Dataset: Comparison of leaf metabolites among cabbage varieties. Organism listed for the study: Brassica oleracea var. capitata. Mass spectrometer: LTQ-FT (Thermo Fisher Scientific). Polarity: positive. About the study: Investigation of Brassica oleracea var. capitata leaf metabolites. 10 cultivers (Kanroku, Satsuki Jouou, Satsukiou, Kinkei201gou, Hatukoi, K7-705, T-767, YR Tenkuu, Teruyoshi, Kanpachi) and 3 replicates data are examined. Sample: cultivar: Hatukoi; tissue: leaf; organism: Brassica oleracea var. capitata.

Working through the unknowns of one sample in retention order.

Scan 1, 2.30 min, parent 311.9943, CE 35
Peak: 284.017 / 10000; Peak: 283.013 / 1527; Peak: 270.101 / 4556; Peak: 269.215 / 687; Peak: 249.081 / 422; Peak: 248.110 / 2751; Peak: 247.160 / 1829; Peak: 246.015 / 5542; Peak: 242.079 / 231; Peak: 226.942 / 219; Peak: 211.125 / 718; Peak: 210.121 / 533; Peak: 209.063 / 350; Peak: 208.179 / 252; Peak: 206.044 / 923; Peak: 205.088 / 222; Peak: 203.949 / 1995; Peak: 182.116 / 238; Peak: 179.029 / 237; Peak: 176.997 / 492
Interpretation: Reads as inorganic or metal-containing ion. This scan alone may not settle the call. Confidence 0.78.

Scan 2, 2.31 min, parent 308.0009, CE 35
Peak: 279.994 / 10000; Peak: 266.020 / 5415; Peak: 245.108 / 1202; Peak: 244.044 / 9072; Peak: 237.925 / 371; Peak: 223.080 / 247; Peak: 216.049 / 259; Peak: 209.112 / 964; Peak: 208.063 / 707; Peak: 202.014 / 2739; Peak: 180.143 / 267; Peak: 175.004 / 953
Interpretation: Reads as inorganic or metal-containing ion. This scan alone may not settle the call. Confidence 0.78.

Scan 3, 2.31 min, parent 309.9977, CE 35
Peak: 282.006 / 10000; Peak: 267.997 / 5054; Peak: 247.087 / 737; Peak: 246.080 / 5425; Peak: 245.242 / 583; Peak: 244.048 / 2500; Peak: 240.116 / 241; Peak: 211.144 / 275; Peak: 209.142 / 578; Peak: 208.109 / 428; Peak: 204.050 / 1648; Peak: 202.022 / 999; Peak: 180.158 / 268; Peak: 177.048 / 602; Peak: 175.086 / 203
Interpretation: Reads as inorganic or metal-containing ion. This scan alone may not settle the call. Confidence 0.78.

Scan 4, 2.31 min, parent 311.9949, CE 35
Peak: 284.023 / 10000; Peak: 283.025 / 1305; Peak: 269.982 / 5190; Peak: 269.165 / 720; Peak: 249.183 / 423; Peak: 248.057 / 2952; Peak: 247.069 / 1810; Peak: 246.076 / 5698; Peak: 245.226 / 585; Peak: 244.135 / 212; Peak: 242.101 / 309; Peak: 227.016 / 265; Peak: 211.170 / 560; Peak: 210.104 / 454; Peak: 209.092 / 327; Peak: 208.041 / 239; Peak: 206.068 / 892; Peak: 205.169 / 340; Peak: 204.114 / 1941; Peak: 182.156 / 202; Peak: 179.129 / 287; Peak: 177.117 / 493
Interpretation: Reads as inorganic or metal-containing ion. This scan alone may not settle the call. Confidence 0.78.

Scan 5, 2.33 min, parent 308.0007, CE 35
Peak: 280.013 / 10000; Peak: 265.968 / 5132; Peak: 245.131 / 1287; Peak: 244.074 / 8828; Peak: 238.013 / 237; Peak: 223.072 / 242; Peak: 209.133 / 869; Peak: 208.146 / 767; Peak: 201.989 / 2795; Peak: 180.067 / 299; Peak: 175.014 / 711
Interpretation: Reads as inorganic or metal-containing ion. This scan alone may not settle the call. Confidence 0.78.

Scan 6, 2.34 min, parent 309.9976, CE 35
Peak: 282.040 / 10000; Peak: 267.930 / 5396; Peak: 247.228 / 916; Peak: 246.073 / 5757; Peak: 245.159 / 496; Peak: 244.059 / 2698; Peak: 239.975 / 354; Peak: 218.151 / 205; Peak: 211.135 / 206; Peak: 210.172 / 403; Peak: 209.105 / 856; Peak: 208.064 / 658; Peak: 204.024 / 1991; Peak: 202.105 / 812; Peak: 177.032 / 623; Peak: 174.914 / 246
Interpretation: Reads as inorganic or metal-containing ion. This scan alone may not settle the call. Confidence 0.78.

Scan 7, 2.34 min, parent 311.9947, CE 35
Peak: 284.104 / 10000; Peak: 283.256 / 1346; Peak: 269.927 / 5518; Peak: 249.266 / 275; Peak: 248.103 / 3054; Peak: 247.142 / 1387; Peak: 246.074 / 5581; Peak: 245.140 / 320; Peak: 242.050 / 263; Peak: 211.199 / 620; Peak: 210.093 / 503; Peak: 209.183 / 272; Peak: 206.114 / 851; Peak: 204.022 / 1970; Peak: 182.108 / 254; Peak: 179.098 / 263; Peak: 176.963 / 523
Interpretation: Reads as inorganic or metal-containing ion. This scan alone may not settle the call. Confidence 0.78.

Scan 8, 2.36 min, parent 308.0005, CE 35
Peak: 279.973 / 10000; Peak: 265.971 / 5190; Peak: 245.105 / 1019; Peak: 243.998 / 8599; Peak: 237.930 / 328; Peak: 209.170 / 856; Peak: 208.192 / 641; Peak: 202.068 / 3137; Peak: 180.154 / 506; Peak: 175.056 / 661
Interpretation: Reads as inorganic or metal-containing ion. This scan alone may not settle the call. Confidence 0.78.

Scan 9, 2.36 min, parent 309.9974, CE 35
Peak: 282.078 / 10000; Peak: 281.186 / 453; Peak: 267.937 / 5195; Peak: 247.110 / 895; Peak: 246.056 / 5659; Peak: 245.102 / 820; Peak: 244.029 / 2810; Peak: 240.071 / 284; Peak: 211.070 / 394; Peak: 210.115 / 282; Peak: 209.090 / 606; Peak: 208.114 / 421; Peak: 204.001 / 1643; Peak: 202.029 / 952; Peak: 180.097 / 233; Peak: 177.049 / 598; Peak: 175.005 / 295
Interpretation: Reads as inorganic or metal-containing ion. This scan alone may not settle the call. Confidence 0.78.

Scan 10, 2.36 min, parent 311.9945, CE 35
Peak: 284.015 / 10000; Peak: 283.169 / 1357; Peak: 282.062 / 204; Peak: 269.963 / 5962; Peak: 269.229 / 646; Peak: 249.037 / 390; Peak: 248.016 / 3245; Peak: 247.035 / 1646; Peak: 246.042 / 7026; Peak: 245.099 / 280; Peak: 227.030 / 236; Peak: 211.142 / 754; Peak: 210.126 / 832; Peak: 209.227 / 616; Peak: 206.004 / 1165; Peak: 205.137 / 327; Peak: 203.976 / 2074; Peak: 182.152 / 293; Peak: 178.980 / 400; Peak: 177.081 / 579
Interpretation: Reads as inorganic or metal-containing ion. This scan alone may not settle the call. Confidence 0.78.

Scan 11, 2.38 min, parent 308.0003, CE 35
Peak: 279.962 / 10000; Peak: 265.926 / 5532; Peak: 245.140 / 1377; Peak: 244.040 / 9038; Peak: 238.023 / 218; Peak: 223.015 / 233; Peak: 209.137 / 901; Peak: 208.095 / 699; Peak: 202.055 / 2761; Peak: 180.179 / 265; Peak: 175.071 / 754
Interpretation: Reads as inorganic or metal-containing ion. This scan alone may not settle the call. Confidence 0.78.

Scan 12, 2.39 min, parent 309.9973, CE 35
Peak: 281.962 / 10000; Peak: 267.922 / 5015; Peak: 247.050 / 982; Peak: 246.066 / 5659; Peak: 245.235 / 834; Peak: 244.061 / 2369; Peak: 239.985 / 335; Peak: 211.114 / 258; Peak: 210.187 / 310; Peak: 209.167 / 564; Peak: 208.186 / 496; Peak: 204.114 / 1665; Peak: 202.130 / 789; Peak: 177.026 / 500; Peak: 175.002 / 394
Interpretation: Reads as inorganic or metal-containing ion. This scan alone may not settle the call. Confidence 0.78.

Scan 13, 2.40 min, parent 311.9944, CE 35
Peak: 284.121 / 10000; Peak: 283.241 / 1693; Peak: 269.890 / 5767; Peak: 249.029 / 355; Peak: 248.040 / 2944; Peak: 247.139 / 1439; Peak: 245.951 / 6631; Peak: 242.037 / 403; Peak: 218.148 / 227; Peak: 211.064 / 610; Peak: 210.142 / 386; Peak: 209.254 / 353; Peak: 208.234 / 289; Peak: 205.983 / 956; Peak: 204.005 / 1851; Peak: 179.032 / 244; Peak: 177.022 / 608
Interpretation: Reads as inorganic or metal-containing ion. This scan alone may not settle the call. Confidence 0.78.

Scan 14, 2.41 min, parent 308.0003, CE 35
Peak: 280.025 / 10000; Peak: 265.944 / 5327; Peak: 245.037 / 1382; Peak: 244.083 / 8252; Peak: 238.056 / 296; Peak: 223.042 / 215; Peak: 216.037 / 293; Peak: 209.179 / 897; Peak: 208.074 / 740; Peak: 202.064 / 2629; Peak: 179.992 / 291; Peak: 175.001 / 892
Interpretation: Reads as inorganic or metal-containing ion. This scan alone may not settle the call. Confidence 0.78.

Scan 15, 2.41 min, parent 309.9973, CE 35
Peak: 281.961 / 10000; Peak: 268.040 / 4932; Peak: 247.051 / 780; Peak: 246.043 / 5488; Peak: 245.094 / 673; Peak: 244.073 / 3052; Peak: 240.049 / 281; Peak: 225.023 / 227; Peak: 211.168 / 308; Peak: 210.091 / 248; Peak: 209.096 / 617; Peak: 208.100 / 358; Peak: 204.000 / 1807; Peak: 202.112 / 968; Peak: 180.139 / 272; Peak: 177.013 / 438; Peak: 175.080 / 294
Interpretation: Reads as inorganic or metal-containing ion. This scan alone may not settle the call. Confidence 0.78.

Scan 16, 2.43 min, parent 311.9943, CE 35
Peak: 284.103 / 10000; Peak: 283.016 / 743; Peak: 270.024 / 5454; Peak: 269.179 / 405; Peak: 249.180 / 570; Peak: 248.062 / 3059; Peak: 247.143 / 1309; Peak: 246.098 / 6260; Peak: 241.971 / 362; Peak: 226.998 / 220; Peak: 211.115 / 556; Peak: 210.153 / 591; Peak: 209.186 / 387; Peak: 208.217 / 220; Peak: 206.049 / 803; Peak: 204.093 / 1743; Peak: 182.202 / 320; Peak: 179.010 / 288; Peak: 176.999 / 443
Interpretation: Reads as inorganic or metal-containing ion. This scan alone may not settle the call. Confidence 0.78.

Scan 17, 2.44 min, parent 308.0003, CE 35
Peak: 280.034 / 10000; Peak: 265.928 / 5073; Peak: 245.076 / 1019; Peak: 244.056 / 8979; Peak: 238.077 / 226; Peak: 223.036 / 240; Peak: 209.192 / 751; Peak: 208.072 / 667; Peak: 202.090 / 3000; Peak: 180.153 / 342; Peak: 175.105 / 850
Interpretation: Reads as inorganic or metal-containing ion. This scan alone may not settle the call. Confidence 0.78.

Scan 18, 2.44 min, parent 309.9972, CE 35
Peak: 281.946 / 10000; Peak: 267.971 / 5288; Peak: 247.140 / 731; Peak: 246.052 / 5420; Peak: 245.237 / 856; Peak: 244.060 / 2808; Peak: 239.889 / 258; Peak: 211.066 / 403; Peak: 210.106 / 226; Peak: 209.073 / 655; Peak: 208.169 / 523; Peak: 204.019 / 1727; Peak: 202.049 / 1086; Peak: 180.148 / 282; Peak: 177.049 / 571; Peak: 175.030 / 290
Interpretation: Reads as inorganic or metal-containing ion. This scan alone may not settle the call. Confidence 0.78.

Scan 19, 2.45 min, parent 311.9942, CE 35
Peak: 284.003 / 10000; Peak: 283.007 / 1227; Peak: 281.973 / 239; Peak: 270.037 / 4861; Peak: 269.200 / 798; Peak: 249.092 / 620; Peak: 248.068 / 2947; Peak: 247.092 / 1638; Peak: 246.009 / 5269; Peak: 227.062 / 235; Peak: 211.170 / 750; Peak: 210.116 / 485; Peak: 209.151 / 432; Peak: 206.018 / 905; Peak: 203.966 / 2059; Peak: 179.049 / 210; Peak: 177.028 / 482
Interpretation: Reads as inorganic or metal-containing ion. This scan alone may not settle the call. Confidence 0.78.
